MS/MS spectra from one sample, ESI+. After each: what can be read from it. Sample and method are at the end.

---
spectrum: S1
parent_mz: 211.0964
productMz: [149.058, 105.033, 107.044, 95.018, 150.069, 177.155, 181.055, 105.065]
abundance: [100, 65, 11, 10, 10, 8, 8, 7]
annotation: ["C9H9O2+ (piece *CCOC(=O)c1ccccc1)", "C7H5O+ benzoyl", null, null, null, null, null, null]
Result: Likely 2-(2-Hydroxyethoxy)ethyl benzoate, O=C(OCCOCCO)c1ccccc1 (C11H14O4, [M+H]+). Class: Benzene and substituted derivatives. A better scan would help confirm this. RT = 5.7 min.
Structure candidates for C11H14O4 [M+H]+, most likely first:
- 77% 2-(2-Hydroxyethoxy)ethyl benzoate, O=C(OCCOCCO)c1ccccc1
- 23% something else

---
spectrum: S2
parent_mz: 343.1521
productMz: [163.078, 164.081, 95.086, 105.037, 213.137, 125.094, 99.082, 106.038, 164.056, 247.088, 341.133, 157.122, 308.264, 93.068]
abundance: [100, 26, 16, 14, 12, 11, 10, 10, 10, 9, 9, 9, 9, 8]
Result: Ion formula probably C20H23O5+. Some main peaks are unassigned, so the spectrum may be mixed. RT = 5.7 min

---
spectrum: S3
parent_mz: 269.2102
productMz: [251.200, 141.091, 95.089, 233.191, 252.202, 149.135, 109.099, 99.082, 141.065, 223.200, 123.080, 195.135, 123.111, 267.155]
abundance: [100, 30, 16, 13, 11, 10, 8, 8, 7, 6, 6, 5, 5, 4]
annotation: ["C16H27O2+", "C8H13O2+", null, "C16H25O+", null, null, null, "C6H11O+", null, null, "C8H11O+", null, null, null]
Result: Ion C16H29O3+, likely [M+H]+ of C16H28O3; structure open. RT = 5.7 min

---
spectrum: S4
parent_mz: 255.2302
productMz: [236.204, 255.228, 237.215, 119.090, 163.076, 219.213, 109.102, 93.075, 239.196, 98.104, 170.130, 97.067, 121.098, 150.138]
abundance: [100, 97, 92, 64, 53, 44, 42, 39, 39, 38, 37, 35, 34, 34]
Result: Low-mass fragments fit 109.102 C8H13+. Formula: undetermined. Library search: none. RT = 5.7 min

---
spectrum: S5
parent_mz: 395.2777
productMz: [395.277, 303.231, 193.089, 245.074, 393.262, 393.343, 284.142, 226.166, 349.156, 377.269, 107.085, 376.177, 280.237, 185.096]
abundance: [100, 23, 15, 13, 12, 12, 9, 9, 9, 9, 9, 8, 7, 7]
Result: Ion formula probably C23H39O5+. RT = 5.7 min

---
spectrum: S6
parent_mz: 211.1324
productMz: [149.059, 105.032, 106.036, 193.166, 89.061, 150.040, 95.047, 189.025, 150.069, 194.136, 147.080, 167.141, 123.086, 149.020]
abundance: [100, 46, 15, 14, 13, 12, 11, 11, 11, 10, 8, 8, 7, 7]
annotation: ["C9H9O2+", "C7H5O+", null, null, null, null, null, null, null, null, "C10H11O+", null, null, null]
Result: Ion C12H19O3+, likely [M+H]+ of C12H18O3; structure open. A better scan would help confirm this. RT = 5.7 min

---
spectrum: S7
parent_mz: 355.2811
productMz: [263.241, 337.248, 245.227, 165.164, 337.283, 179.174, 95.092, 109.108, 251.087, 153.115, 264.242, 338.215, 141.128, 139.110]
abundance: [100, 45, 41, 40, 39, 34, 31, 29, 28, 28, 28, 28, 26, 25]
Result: Ion formula C21H39O4+; adduct and structure open. A better scan would help confirm this. Some main peaks are unassigned, so the spectrum may be mixed. RT = 5.7 min

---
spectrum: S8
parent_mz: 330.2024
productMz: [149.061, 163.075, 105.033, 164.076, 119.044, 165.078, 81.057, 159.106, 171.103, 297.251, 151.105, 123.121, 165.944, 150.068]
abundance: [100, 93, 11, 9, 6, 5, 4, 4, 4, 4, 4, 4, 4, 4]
annotation: ["C9H9O2+", "C10H11O2+", "C7H5O+", null, null, null, null, null, null, null, null, null, null, null]
Result: Ion formula probably C20H28NO3+. A better scan would help confirm this. RT = 5.7 min

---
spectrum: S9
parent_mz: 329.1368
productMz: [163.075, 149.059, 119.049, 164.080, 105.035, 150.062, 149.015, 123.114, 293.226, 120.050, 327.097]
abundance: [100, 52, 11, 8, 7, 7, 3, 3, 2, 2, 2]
annotation: ["C10H11O2+", "C9H9O2+", "C8H7O+", null, "C7H5O+", null, null, null, null, null, null]
Result: Tentatively 2-(2-benzoyloxyethoxy)ethyl 4-methylbenzoate, Cc1ccc(C(=O)OCCOCCOC(=O)c2ccccc2)cc1 (C19H20O5, [M+H]+). RT = 5.7 min.
Structure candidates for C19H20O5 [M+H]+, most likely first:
- 59% 2-(2-benzoyloxyethoxy)ethyl 4-methylbenzoate, Cc1ccc(C(=O)OCCOCCOC(=O)c2ccccc2)cc1
- 41% something else

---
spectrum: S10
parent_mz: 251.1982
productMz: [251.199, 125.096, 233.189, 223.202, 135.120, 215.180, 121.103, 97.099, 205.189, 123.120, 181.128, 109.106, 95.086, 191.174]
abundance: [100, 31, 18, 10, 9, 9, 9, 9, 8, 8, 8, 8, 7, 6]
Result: Ion formula probably C16H27O2+. RT = 5.8 min

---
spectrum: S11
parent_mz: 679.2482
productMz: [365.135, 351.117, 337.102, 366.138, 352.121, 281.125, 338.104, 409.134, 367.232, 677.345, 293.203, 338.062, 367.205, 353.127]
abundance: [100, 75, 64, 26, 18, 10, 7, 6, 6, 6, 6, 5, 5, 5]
annotation: [null, null, null, null, null, "C11H21O8+", null, null, null, null, null, null, null, null]
Result: Tentatively 2-(2-benzoyloxyethoxy)ethyl 4-methylbenzoate, Cc1ccc(C(=O)OCCOCCOC(=O)c2ccccc2)cc1 (C19H20O5, [2M+Na]+). This ion alone may not settle the call. RT = 5.8 min

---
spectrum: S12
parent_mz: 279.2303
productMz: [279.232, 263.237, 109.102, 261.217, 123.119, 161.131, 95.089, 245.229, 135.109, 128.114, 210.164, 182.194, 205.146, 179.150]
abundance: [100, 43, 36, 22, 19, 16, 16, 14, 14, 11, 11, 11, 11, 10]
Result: Ion formula probably C18H31O2+. RT = 5.8 min

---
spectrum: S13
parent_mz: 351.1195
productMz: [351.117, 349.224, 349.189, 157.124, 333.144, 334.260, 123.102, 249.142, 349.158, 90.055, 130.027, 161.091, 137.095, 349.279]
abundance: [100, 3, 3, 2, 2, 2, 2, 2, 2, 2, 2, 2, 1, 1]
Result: Ion formula probably C19H20NaO5+. This ion alone may not settle the call. RT = 5.8 min

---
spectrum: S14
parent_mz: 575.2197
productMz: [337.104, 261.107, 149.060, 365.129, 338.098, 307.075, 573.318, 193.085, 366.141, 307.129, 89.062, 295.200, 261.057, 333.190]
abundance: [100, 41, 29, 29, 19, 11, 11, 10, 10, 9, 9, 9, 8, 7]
annotation: [null, null, "C9H9O2+", null, null, null, null, null, null, "C18H20NaO3+", null, null, null, null]
Result: Ion C31H36NaO9+, likely [M+Na]+ of C31H36O9; structure open. A better scan would help confirm this. RT = 5.8 min

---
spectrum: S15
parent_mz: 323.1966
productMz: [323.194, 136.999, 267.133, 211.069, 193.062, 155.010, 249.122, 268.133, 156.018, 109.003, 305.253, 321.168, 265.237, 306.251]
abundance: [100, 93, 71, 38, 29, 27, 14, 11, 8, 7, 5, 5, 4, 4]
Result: Neutral losses: C4H8 to 267.133. Tentative formulas, best first: C17H27N2O4+ (score 0.34, explains 66%). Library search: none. RT = 5.8 min

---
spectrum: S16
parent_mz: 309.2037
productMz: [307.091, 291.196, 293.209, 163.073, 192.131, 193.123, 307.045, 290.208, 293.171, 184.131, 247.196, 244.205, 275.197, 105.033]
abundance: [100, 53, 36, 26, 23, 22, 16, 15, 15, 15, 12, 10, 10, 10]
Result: Ion formula probably C18H29O4+. A better scan would help confirm this. RT = 5.8 min

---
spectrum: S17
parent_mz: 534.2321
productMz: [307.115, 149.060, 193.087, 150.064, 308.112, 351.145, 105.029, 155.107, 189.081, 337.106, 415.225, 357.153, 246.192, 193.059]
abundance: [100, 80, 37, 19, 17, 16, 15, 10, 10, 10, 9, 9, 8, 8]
annotation: ["C16H19O6+", "C9H9O2+", "C11H13O3+", null, "C15H18NO6+", "C18H23O7+", null, "C9H15O2+", null, null, null, "C17H25O8+", null, null]
Result: Ion C27H36NO10+, likely [M+NH4]+ of C27H32O10; structure open. Class: Benzene and substituted derivatives. A better scan would help confirm this. RT = 5.8 min.
Structure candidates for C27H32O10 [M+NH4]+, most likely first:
- 18% O=C(CCCC(=O)OCCOCCOC(=O)c1ccccc1)OCCOCCOC(=O)c1ccccc1 (in silico)
- 82% something else

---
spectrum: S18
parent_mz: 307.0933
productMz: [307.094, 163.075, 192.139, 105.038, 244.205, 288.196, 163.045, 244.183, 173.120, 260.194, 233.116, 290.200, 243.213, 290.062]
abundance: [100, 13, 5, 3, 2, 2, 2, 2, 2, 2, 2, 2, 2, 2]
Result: Ion formula probably C17H16NaO4+. RT = 5.9 min

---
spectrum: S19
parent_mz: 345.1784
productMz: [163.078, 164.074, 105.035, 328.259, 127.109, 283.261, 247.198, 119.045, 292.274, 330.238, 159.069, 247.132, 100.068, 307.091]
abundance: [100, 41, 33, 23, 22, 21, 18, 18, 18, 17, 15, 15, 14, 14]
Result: Ion formula probably C19H25N2O4+. A better scan would help confirm this. Some main peaks are unassigned, so the spectrum may be mixed. RT = 5.9 min

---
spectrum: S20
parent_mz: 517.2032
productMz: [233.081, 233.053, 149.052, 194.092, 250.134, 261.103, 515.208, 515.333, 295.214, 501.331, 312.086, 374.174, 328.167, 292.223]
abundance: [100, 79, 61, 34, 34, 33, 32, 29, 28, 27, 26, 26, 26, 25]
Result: Ion formula probably C27H33O10+. A better scan would help confirm this. Some main peaks are unassigned, so the spectrum may be mixed. RT = 5.9 min

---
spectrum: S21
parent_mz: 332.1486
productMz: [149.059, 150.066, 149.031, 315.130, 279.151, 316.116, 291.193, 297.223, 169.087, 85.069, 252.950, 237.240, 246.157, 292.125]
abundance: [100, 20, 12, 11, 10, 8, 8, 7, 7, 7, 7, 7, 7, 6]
annotation: ["C9H9O2+", null, null, null, null, "C17H18NO5+", null, null, "C9H13O3+", null, null, null, null, null]
Result: Ion formula probably C18H22NO5+. RT = 5.9 min.
Structure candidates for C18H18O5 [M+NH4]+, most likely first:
- 18% Diethylene glycol dibenzoate, O=C(OCCOCCOC(=O)c1ccccc1)c1ccccc1
- 82% something else

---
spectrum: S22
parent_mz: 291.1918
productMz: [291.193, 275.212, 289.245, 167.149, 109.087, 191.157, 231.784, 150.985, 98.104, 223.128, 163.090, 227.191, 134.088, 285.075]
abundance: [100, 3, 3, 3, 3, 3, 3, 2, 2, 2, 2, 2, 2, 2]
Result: Ion formula probably C18H27O3+. A better scan would help confirm this. RT = 5.9 min

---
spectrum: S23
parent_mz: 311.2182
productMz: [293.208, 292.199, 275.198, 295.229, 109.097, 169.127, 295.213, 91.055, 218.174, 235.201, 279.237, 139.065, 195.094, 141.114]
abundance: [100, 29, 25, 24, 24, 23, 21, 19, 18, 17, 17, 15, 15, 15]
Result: Ion formula C18H31O4+; adduct and structure open. A better scan would help confirm this. Some main peaks are unassigned, so the spectrum may be mixed. RT = 5.9 min

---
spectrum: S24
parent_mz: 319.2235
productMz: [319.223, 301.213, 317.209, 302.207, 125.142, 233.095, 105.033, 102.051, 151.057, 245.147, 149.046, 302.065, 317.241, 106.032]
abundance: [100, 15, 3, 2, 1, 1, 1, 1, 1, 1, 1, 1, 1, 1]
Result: Neutral losses: H2O to 301.213. Tentative formulas, best first: C20H31O3+ (score 0.67, explains 32%); C15H31N2O5+ (score 0.30, explains 36%). If C20H31O3+: main product ions: 301.213 C20H29O2+, 105.033 C7H5O+. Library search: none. RT = 5.9 min

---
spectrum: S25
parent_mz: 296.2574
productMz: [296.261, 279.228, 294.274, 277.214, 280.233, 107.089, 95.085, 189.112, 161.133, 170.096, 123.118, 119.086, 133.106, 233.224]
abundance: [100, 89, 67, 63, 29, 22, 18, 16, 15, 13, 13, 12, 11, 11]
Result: Ion formula probably C18H34NO2+. RT = 5.9 min

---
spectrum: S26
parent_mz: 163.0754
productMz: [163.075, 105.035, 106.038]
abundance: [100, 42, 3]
annotation: ["precursor", "C7H5O+", null]
Result: Ion formula C10H11O2+; adduct and structure open. Possibly formed in the source. RT = 6.0 min

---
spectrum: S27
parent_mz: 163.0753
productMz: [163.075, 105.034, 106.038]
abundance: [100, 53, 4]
annotation: ["precursor", "C7H5O+", null]
Result: Ion formula probably C10H11O2+. Possibly formed in the source. RT = 6.0 min

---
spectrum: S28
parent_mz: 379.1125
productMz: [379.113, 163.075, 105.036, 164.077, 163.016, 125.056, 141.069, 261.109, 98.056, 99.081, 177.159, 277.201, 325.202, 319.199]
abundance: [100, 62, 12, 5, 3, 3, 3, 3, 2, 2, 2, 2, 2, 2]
annotation: ["precursor", null, null, null, null, "C5H10NaO2+", "C11H9+", null, null, null, null, null, null, null]
Result: Ion formula probably C20H20NaO6+. A better scan would help confirm this. RT = 6.0 min

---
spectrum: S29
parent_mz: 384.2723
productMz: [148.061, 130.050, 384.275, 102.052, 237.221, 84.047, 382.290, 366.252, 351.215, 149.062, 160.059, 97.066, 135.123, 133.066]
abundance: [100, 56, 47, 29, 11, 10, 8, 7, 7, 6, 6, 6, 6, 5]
annotation: ["C5H10NO4+", "C5H8NO3+", "precursor", null, "C16H29O+", null, null, null, null, null, "C6H10NO4+", "C6H9O+", null, "C9H9O+"]
Result: Likely the lipid FA 16:1 amide of glutamic acid (C21H37NO5, [M+H]+). RT = 6.0 min

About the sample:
Sample origin: Homo sapiens
Instrument: maXis
Study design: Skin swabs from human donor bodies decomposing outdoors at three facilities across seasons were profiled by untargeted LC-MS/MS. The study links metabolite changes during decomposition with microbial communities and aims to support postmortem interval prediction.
Run details: treatment: decomposition of donor body outdoors; method: reverse phase C18, positive ESI, maXis II; extract: 80% methanol; material: skin swab; clinical group: deceased
Title: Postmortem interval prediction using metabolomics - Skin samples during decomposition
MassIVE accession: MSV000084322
